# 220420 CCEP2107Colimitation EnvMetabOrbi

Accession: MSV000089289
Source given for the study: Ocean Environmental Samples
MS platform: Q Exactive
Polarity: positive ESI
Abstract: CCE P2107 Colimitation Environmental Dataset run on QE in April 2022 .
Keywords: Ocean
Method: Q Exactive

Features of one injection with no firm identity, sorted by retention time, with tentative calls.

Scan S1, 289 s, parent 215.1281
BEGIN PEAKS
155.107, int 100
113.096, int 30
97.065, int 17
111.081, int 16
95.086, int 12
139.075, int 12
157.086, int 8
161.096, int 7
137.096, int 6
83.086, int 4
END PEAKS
Tentatively 8,10-dioxoundecanoic acid, CC(=O)CC(=O)CCCCCCC(=O)O (C11H18O4, [M+H]+).
Structure candidates for C11H18O4 [M+H]+, most likely first: 8,10-dioxoundecanoic acid, CC(=O)CC(=O)CCCCCCC(=O)O 60% | 6,8-dioxononyl acetate, CC(=O)CC(=O)CCCCCOC(C)=O 3% | not listed 37%
Assigned peaks: 83.086: C6H11+ | 95.086: C7H11+ | 97.065: C6H9O+ | 111.081: C7H11O+ | 113.096: C7H13O+ | 137.096: C9H13O+ loss of C2H6O3 | 139.075: C8H11O2+ loss of C3H8O2 | 155.107: C9H15O2+ loss of C2H4O2 | 157.086: C8H13O3+ loss of C3H6O | 161.096: C11H13O+ loss of 3 H2O

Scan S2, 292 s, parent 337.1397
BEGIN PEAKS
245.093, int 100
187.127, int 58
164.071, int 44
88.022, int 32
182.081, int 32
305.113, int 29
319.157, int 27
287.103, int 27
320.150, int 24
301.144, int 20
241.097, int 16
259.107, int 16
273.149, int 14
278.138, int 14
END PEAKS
Neutral losses: CH4O to 305.113. No confident formula. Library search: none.

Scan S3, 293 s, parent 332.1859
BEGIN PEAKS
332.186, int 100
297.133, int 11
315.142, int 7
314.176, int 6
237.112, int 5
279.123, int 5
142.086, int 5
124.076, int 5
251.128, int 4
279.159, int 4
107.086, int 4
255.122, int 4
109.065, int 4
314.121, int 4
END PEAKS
Tentative composition C19H26NO4+.
Assigned peaks: 107.086: C8H11+ | 109.065: C7H9O+ | 124.076: C7H10NO+ | 142.086: C7H12NO2+ | 237.112: C13H17O4+ loss of C6H9N | 251.128: C14H19O4+ loss of C5H7N | 279.159: C16H23O4+ loss of C3H3N | 314.176: C19H24NO3+ loss of H2O | 332.186: C19H26NO4+ (precursor)

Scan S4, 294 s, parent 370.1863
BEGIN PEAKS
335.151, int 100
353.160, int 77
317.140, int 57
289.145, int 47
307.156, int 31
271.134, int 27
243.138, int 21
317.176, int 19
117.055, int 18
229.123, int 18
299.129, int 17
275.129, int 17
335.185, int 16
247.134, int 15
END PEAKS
Ion C18H28NO7+, likely [M+NH4]+ of C18H24O7; structure open.

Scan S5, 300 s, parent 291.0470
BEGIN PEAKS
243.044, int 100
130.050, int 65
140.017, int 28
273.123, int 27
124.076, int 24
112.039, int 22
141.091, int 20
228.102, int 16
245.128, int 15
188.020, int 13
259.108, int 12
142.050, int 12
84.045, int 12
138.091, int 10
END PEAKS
Tentative composition C10H15N2O4S2+.
Assigned peaks: 84.045: C4H6NO+ | 112.039: C5H6NO2+ | 124.076: C7H10NO+ | 130.050: C5H8NO3+ | 138.091: C8H12NO+ | 140.017: C6H6NOS+ | 141.091: C8H13O2+ | 142.050: C6H8NO3+ | 188.020: C7H10NOS2+ | 243.044: C9H11N2O4S+ loss of CH4S

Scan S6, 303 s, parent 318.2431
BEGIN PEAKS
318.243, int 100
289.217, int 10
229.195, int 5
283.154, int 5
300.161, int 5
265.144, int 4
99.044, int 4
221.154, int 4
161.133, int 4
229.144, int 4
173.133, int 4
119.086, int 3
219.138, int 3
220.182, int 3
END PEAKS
Ion C20H32NO2+, likely [M+H]+ of C20H31NO2; structure open.
Assigned peaks: 99.044: C5H7O2+ | 119.086: C9H11+ | 161.133: C12H17+ | 173.133: C13H17+ | 219.138: C14H19O2+ loss of C6H13N | 220.182: C15H24O+• | 221.154: C14H21O2+ loss of C6H11N | 229.195: C17H25+ loss of C3H7NO2 | 289.217: C19H29O2+ loss of CH3N | 318.243: C20H32NO2+ (precursor)

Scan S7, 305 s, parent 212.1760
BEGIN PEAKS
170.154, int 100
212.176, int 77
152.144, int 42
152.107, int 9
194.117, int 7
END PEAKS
Ion C11H22N3O+, likely [M+H]+ of C11H21N3O; structure open.
Assigned peaks: 152.107: C9H14NO+ loss of C2H8N2 | 152.144: C10H18N+ loss of CH4N2O | 170.154: C10H20NO+ loss of CH2N2 | 212.176: C11H22N3O+ (precursor)

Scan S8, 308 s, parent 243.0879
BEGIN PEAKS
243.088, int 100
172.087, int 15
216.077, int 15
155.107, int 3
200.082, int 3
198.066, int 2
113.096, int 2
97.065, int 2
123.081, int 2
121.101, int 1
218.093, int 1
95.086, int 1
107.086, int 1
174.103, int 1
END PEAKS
Likely lumichrome, Cc1cc2nc3[nH]c(=O)[nH]c(=O)c3nc2cc1C or a close isomer (C12H10N4O2, [M+H]+).
Assigned peaks: 172.087: C10H10N3+ loss of C2HNO2 | 198.066: C11H8N3O+ loss of CH3NO | 200.082: C11H10N3O+ loss of HNCO | 216.077: C11H10N3O2+ loss of HCN | 243.088: C12H11N4O2+ (precursor)

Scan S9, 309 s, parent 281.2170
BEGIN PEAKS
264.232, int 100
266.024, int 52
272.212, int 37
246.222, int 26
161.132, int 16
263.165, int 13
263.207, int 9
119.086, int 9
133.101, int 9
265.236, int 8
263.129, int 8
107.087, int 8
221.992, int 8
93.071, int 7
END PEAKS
No confident formula. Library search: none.

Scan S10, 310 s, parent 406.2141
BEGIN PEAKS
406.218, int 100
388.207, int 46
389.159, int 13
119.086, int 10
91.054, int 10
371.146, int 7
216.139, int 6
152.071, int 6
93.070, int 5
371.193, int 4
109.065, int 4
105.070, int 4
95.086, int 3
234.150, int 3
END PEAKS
Small ions: 152.071 C8H10NO2+, 119.086 C9H11+, 109.065 C7H9O+, 105.070 C8H9+, 95.086 C7H11+, 93.070 C7H9+, 91.054 C7H7+. No confident formula. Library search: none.

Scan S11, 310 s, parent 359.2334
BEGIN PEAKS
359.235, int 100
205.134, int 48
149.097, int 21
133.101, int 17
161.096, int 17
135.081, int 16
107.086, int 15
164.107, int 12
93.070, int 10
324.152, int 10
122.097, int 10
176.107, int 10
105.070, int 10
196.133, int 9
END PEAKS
Ion C21H31N2O3+, likely [M+H]+ of C21H30N2O3; structure open.
Assigned peaks: 93.070: C7H9+ | 105.070: C8H9+ | 107.086: C8H11+ | 122.097: C8H12N+ | 135.081: C9H11O+ | 149.097: C10H13O+ | 161.096: C11H13O+ | 164.107: C10H14NO+ | 176.107: C11H14NO+ | 196.133: C11H18NO2+ | 205.134: C12H17N2O+ | 359.235: C21H31N2O3+ (precursor)

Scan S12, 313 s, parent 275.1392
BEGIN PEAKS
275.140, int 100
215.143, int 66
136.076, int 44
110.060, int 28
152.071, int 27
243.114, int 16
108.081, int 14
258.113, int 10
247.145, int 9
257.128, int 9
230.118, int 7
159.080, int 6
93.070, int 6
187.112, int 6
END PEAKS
Composition C15H19N2O3+; not identified further.
Assigned peaks: 93.070: C7H9+ | 108.081: C7H10N+ | 110.060: C6H8NO+ | 136.076: C8H10NO+ | 152.071: C8H10NO2+ | 159.080: C11H11O+ | 187.112: C13H15O+ loss of C2H4N2O2 | 230.118: C14H16NO2+ loss of CH3NO | 243.114: C14H15N2O2+ loss of CH4O | 247.145: C14H19N2O2+ loss of CO | 257.128: C15H17N2O2+ loss of H2O | 258.113: C15H16NO3+ loss of NH3 | 275.140: C15H19N2O3+ (precursor)

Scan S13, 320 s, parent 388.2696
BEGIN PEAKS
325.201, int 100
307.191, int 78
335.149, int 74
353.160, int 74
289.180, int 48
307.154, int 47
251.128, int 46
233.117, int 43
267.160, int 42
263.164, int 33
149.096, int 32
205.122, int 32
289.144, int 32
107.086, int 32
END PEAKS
Tentative composition C20H38NO6+. A better scan would help confirm this.

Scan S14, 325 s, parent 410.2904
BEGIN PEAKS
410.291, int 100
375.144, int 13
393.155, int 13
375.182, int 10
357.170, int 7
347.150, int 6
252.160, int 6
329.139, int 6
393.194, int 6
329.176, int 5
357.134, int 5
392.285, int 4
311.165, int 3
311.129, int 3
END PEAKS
Tentative composition C23H40NO5+. This spectrum alone may not be enough to confirm it.

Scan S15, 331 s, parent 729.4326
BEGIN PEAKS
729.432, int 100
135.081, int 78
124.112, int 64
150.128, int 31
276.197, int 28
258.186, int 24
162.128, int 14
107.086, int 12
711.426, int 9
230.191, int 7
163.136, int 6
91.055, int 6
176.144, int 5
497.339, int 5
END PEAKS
Tentative composition C40H61N2O10+.
Assigned peaks: 91.055: C7H7+ | 107.086: C8H11+ | 124.112: C8H14N+ | 135.081: C9H11O+ | 150.128: C10H16N+ | 162.128: C11H16N+ | 176.144: C12H18N+ | 230.191: C16H24N+ | 258.186: C17H24NO+ | 276.197: C17H26NO2+ | 497.339: C30H45N2O4+ | 729.432: C40H61N2O10+ (precursor)

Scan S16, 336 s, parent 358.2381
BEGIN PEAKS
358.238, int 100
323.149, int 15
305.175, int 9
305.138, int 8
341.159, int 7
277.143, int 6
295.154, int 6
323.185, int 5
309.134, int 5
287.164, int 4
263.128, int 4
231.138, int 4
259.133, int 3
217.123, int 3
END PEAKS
No confident formula. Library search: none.

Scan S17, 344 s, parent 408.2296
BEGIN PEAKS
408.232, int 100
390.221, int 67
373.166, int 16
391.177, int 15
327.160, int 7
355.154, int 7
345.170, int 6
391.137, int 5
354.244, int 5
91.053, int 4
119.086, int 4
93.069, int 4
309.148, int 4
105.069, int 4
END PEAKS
Small ions: 119.086 C9H11+. No confident formula. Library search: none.

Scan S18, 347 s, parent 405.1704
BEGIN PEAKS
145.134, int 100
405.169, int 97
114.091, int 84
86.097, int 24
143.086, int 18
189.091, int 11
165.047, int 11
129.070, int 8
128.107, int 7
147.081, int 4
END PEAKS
Small ions: 145.134 C7H17N2O+, 143.086 C11H11+, 129.070 C10H9+, 128.107 C7H14NO+, 114.091 C6H12NO+, 86.097 C5H12N+. No confident formula. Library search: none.

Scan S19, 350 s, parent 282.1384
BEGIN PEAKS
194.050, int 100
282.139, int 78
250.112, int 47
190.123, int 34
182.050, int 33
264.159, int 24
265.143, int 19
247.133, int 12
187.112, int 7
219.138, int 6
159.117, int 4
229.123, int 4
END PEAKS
Neutral losses: CH4O to 250.112. No confident formula. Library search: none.

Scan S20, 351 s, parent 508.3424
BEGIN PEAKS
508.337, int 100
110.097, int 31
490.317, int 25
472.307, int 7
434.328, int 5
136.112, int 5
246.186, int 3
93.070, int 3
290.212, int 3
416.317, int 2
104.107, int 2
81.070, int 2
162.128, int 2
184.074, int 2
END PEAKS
Small ions: 162.128 C11H16N+, 136.112 C9H14N+, 110.097 C7H12N+, 104.107 C5H14NO+, 93.070 C7H9+, 81.070 C6H9+. No confident formula. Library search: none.

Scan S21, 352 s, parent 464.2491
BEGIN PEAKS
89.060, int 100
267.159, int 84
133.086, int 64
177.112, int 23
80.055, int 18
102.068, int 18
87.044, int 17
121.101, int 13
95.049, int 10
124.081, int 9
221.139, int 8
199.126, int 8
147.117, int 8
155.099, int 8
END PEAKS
Ion C21H38NO10+, likely [M+NH4]+ of C21H34O10; structure open.
Assigned peaks: 87.044: C4H7O2+ | 89.060: C4H9O2+ | 95.049: C6H7O+ | 147.117: C11H15+ | 177.112: C8H17O4+ | 221.139: C10H21O5+ | 267.159: C15H23O4+

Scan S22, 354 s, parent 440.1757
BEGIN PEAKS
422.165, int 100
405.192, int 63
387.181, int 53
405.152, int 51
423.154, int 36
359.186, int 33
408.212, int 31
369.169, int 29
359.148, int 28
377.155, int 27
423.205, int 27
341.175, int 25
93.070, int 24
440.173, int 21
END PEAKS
Neutral losses: H2O to 422.165. Small ions: 93.070 C7H9+. No confident formula. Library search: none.

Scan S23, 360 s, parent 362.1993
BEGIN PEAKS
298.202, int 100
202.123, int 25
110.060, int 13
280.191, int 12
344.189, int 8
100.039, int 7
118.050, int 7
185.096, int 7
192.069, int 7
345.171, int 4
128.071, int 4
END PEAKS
Formula candidates: C17H32NO5S+ 0.82. Top candidate: [M+H]+ of C17H31NO5S. If C17H32NO5S+: assigned ions: 344.189 C17H30NO4S+, 298.202 C16H28NO4+, 280.191 C16H26NO3+, 192.069 C7H14NO3S+, 185.096 C13H13O+, 128.071 C6H10NO2+, 118.050 C4H8NO3+, 110.060 C6H8NO+, 100.039 C4H6NO2+. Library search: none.

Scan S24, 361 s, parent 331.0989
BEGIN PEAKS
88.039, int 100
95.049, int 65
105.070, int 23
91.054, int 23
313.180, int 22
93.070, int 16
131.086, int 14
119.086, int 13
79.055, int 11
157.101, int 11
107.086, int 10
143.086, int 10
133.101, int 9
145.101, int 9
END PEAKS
Small ions: 157.101 C12H13+, 143.086 C11H11+, 131.086 C10H11+, 119.086 C9H11+, 107.086 C8H11+, 105.070 C8H9+, 95.049 C6H7O+, 93.070 C7H9+, 91.054 C7H7+, 88.039 C3H6NO2+, 79.055 C6H7+. No confident formula. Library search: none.

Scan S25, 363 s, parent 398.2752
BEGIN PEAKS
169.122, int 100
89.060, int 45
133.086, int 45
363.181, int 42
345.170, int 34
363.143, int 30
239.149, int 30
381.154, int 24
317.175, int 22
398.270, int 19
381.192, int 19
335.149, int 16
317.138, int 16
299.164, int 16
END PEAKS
Ion C18H40NO8+, likely [M+NH4]+ of C18H36O8; structure open.

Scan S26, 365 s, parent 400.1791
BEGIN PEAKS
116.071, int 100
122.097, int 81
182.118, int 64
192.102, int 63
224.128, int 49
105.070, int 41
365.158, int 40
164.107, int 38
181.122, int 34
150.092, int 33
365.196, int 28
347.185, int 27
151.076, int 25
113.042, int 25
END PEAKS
Formula candidates: C19H30NO6S+ 0.83. Top candidate: [M+H]+ of C19H29NO6S. If C19H30NO6S+: peaks explained: 224.128 C12H18NO3+, 192.102 C11H14NO2+, 182.118 C10H16NO2+, 181.122 C11H17O2+, 164.107 C10H14NO+, 151.076 C9H11O2+, 150.092 C9H12NO+, 122.097 C8H12N+, 116.071 C5H10NO2+, 113.042 C6H9S+, 105.070 C8H9+. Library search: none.

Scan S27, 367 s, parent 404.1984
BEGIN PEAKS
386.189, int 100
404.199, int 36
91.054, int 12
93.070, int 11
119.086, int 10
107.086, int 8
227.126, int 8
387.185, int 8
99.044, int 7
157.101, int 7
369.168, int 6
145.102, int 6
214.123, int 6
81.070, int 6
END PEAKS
Tentative composition C21H27FN3O4+.

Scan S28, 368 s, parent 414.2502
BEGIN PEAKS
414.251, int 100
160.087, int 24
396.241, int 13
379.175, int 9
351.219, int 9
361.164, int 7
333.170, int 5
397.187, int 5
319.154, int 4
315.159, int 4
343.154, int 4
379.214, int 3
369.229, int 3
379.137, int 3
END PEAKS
Tentative composition C22H32N5O3+.
Assigned peaks: 160.087: C9H10N3+ | 351.219: C21H27N4O+ loss of CH5NO2 | 369.229: C21H29N4O2+ loss of CH3NO | 379.214: C22H27N4O2+ loss of H2O + NH3 | 396.241: C22H30N5O2+ loss of H2O | 414.251: C22H32N5O3+ (precursor)

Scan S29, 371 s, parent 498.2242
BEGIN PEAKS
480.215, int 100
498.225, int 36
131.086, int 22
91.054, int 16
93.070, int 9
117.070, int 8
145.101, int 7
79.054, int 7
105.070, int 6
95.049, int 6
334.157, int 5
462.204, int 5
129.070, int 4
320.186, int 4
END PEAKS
Tentative composition C22H38NNaO8P+. Another ion of the same compound would help confirm this.
